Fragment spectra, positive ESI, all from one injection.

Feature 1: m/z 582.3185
over 40%: 104.1070 [C5H14NO+]	184.0733 [C5H15NO4P+]
10 to 40%: 86.0965 [C5H12N+]
up to 10%: 60.0812 [C3H10N+]	124.9998 [C2H6O4P+]	582.3185 [precursor]
What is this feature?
Tentative composition C30H49NO8P+. Class: Glycerophospholipids. RT 340 s.

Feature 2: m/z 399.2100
over 40%: 399.2118 [precursor]
10 to 40%: 79.0544 [C6H7+]	81.0701 [C6H9+]	83.0856 [C6H11+]	91.0543 [C7H7+]	93.0698 [C7H9+]	95.0855 [C7H11+]	105.0700 [C8H9+]	107.0855 [C8H11+]	131.0855 [C10H11+]	133.1012 [C10H13+]	307.2060 [C22H27O+ loss of CH4N2OS]
up to 10%: 67.0546 [C5H7+]	69.0702 [C5H9+]	117.0699 [C9H9+]	119.0859 [C9H11+]	155.0846 [C12H11+]	159.1172 [C12H15+]	169.1014 [C13H13+]	197.0809	265.1953	289.1953
What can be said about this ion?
Tentative composition C23H31N2O2S+. This scan alone may not settle the call. RT 336 s.
Ranked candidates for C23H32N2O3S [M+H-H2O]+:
Zanoterone, C#CC1(O)CCC2C3CCC4Cc5nn(S(C)(=O)=O)cc5CC4(C)C3CCC21C, p=0.30
other, p=0.70

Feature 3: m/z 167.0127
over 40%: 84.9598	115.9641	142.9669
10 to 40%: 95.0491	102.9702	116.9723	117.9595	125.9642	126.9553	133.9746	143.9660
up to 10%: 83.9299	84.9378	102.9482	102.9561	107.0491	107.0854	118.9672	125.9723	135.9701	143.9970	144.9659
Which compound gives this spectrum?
Likely inorganic or metal-containing ion. RT 335 s.

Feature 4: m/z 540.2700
over 40%: 104.1069 [C5H14NO+]	157.1010 [C12H13+]	184.0732	240.1747 [C17H22N+]
10 to 40%: 62.0605 [C2H8NO+]	86.0965 [C5H12N+]	95.0856 [C7H11+]	111.0442 [C6H7O2+]	117.0698 [C9H9+]	129.0696 [C10H9+]	143.0858 [C11H11+]	155.0853 [C12H11+]	158.1089	209.0214
up to 10%: 67.0547 [C5H7+]	79.0543 [C6H7+]	91.0541 [C7H7+]	119.0855 [C9H11+]	155.0107	185.0769	227.1789 [C17H23+]	241.1783
What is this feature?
Tentative composition C25H44NNaO8P+. Another ion of the same compound would help confirm this. RT 339 s.

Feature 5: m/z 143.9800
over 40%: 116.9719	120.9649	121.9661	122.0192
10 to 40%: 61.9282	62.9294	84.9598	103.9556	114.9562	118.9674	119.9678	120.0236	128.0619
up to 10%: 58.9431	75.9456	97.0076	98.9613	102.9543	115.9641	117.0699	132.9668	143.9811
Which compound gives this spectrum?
Likely inorganic or metal-containing ion. RT 339 s.

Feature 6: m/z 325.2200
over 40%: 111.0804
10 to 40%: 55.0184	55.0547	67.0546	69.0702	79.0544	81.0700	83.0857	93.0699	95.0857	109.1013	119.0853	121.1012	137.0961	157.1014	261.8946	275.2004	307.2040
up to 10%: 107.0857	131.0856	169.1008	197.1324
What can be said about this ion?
Fragments with one fitting formula: 137.0961 C9H13O+, 121.1012 C9H13+, 119.0853 C9H11+, 111.0804 C7H11O+, 109.1013 C8H13+, 107.0857 C8H11+, 95.0857 C7H11+, 93.0699 C7H9+, 83.0857 C6H11+, 81.0700 C6H9+, 79.0544 C6H7+, 69.0702 C5H9+, 67.0546 C5H7+, 55.0547 C4H7+, 55.0184 C3H3O+. Candidate ion formulas, none certain: C19H33O2S+, score 0.47. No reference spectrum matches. RT 335 s.

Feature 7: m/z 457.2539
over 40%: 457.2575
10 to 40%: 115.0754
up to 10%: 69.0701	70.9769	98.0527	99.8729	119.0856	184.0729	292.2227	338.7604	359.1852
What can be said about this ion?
Fragments with one fitting formula: 119.0856 C9H11+, 115.0754 C6H11O2+, 69.0701 C5H9+. No confident formula. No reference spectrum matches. RT 333 s.

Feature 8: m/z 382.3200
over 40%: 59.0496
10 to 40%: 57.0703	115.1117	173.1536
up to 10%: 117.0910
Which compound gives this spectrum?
Fragments with one fitting formula: 173.1536 C10H21O2+, 117.0910 C6H13O2+, 115.1117 C7H15O+, 59.0496 C3H7O+, 57.0703 C4H9+. No confident formula. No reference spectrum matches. RT 337 s.

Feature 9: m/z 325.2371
over 40%: 71.0859 [C5H11+]	99.0805 [C6H11O+]	109.1013 [C8H13+]	293.2109 [C18H29O3+ loss of CH4O]
10 to 40%: 67.0546 [C5H7+]	79.0544 [C6H7+]	81.0701 [C6H9+]	83.0857 [C6H11+]	91.0543 [C7H7+]	93.0700 [C7H9+]	95.0492 [C6H7O+]	95.0856 [C7H11+]	107.0859 [C8H11+]	119.0856 [C9H11+]	125.0958 [C8H13O+]	131.0855 [C10H11+]	133.1011 [C10H13+]	139.1117 [C9H15O+]	151.1116 [C10H15O+]	163.1123 [C11H15O+]	177.1274 [C12H17O+]	275.2007 [C18H27O2+ loss of CH6O2]
Best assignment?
Tentatively the lipid FA 18:3;O2 methyl ester (C19H32O4, [M+H]+). RT 327 s.

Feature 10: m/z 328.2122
over 40%: 156.0657 [C7H10NO3+]	212.1281 [C11H18NO3+]	254.1389 [C13H20NO4+ loss of C4H10O]
10 to 40%: 114.0550 [C5H8NO2+]	311.1620
up to 10%: 81.0701 [C6H9+]	93.0700	157.0692	157.1016	180.0643	200.1283 [C10H18NO3+]	213.1316	255.1420
What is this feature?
Tentative composition C17H30NO5+. RT 326 s.

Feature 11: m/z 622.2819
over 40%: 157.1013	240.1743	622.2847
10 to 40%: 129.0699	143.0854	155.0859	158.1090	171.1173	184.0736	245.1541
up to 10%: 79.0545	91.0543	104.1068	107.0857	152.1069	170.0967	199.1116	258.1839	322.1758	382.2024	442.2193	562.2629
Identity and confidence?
Fragments with one fitting formula: 171.1173 C13H15+, 170.0967 C12H12N+, 157.1013 C12H13+, 155.0859 C12H11+, 152.1069 C9H14NO+, 143.0854 C11H11+, 129.0699 C10H9+, 107.0857 C8H11+, 104.1068 C5H14NO+, 91.0543 C7H7+, 79.0545 C6H7+. No confident formula. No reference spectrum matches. RT 336 s.

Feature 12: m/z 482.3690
over 40%: 57.0340 [C3H5O+]	157.1223 [C9H17O2+]
10 to 40%: 59.0496 [C3H7O+]	99.0804 [C6H11O+]	115.0753 [C6H11O2+]
up to 10%: 81.0701 [C6H9+]	97.0648 [C6H9O+]	101.0961 [C6H13O+]	117.0909 [C6H13O2+]	184.0739	215.1645 [C12H23O3+]
Best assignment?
Ion C24H52NO8+, likely [M+NH4]+ of C24H48O8; structure open. Class: Organooxygen compounds. RT 339 s.
Ranked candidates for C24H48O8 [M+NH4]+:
C=CCOCC(C)OCC(C)OCC(C)OCC(C)OCC(C)OCC(C)OCC(C)O (in silico), p=0.22
other, p=0.78

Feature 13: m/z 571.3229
over 40%: 123.0804 [C8H11O+]	139.0752 [C8H11O2+]	214.1590 [C15H20N+]	272.2009 [C18H26NO+]	332.2224 [C20H30NO3+]
10 to 40%: 93.0697 [C7H9+]	95.0856 [C7H11+]	109.0648 [C7H9O+]	184.0737 [C9H12O4+•]	230.1902 [C16H24N+]	254.1899 [C18H24N+]	296.2012 [C20H26NO+]
up to 10%: 81.0701 [C6H9+]	119.0847 [C9H11+]	131.0849 [C10H11+]	147.0798 [C10H11O+]	151.0756 [C9H11O2+]	171.1161 [C13H15+]	178.1227 [C11H16NO+]	228.1760	314.2114 [C20H28NO2+]	374.2342 [C22H32NO4+]
What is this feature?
Tentative composition C28H47N2O10+. RT 329 s.

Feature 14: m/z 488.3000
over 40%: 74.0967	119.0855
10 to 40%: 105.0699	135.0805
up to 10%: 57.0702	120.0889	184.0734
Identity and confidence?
Candidate ion formulas, none certain: C28H42NO6+, score 0.83. If C28H42NO6+: fragments: 135.0805 C9H11O+, 119.0855 C9H11+, 105.0699 C8H9+, 74.0967 C4H12N+, 57.0702 C4H9+. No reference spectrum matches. RT 333 s.

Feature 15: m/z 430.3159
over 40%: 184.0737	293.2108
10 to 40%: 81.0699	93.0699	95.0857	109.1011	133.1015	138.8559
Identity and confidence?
Fragments with one fitting formula: 133.1015 C10H13+, 109.1011 C8H13+, 95.0857 C7H11+, 93.0699 C7H9+, 81.0699 C6H9+. No confident formula. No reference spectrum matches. RT 337 s.

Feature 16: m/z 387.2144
over 40%: 387.2150 [precursor]
10 to 40%: 294.2154
up to 10%: 55.0183 [C3H3O+]	57.0466	67.0545 [C5H7+]	81.0701 [C6H9+]	93.0701 [C7H9+]	105.0704 [C8H9+]	111.0441 [C6H7O2+]	153.0537 [C8H9O3+]	166.0603	184.0732 [C9H12O4+•]	185.0965 [C13H13O+]	234.8766	290.2186
Best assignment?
Tentative composition C21H32NaO5+. RT 340 s.

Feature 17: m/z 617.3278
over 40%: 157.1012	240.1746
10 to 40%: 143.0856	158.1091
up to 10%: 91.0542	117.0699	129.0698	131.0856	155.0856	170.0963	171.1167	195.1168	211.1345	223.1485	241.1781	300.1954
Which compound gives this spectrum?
Fragments with one fitting formula: 170.0963 C12H12N+, 157.1012 C12H13+, 155.0856 C12H11+, 143.0856 C11H11+, 129.0698 C10H9+, 117.0699 C9H9+. Candidate ion formulas, none certain: C29H49N2O12+, score 0.24. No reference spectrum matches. RT 336 s.

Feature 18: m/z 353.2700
over 40%: 67.0546 [C5H7+]	81.0700 [C6H9+]	93.0699 [C7H9+]	95.0855 [C7H11+]	261.2209 [C18H29O+ loss of C3H8O3]
10 to 40%: 79.0543 [C6H7+]	107.0855 [C8H11+]	109.1012 [C8H13+]	121.1011 [C9H13+]	123.1168 [C9H15+]	131.0855 [C10H11+]	133.1012 [C10H13+]	135.1168 [C10H15+]	145.1012 [C11H13+]	147.1166 [C11H15+]	149.1325 [C11H17+]	159.1169 [C12H15+]	161.1324 [C12H17+]	163.1482 [C12H19+]	173.1324 [C13H17+]	187.1481 [C14H19+]	243.2108 [C18H27+]
Annotation?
Tentatively the lipid MG 18:3 (C21H36O4, [M+H]+). RT 337 s.

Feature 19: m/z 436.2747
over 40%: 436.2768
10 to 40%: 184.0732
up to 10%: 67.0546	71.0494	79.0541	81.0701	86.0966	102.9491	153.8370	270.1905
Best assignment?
Fragments with one fitting formula: 86.0966 C5H12N+, 81.0701 C6H9+, 79.0541 C6H7+, 71.0494 C4H7O+, 67.0546 C5H7+. No confident formula. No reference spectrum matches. RT 340 s.

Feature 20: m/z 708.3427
over 40%: 211.1480 [C16H19+]	271.1689 [C18H23O2+]
10 to 40%: 79.0545 [C6H7+]	81.0701 [C6H9+]	91.0543 [C7H7+]	93.0700 [C7H9+]	105.0699 [C8H9+]	117.0698 [C9H9+]	131.0856 [C10H11+]	141.0699 [C11H9+]	143.0854 [C11H11+]	155.0854 [C12H11+]	157.1015 [C12H13+]	169.1014 [C13H13+]	183.1166 [C14H15+]	184.0734 [C9H12O4+•]	331.1897 [C20H27O4+]
up to 10%: 67.0546 [C5H7+]	86.0966	119.0856 [C9H11+]	129.0697 [C10H9+]	212.1512
Which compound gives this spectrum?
Ion C32H54NO16+, likely [M+NH4]+ of C32H50O16; structure open. RT 334 s.

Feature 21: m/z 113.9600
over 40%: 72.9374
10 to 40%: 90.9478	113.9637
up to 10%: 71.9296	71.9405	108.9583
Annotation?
Likely inorganic or metal-containing ion. RT 325 s.

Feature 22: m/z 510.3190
over 40%: 104.1070 [C5H14NO+]	184.0735 [C5H15NO4P+]
10 to 40%: 86.0967 [C5H12N+]	510.3168 [precursor]
up to 10%: 60.0811 [C3H10N+]	76.9871	125.0000 [C2H6O4P+]	279.7315	427.0232
What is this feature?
Tentatively the lipid LPC 16:1;O (C24H48NO8P, [M+H]+). RT 327 s.

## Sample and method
Organism or sample type: Mus musculus
Mass spectrometer: Q Exactive
Study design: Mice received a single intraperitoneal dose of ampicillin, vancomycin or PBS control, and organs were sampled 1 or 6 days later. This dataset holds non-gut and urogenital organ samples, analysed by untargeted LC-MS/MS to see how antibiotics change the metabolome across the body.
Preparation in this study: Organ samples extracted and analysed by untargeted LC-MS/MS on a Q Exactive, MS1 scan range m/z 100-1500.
This injection: sex: female; material: heart
Dataset: ABX 3D Mouse Plates 22-28
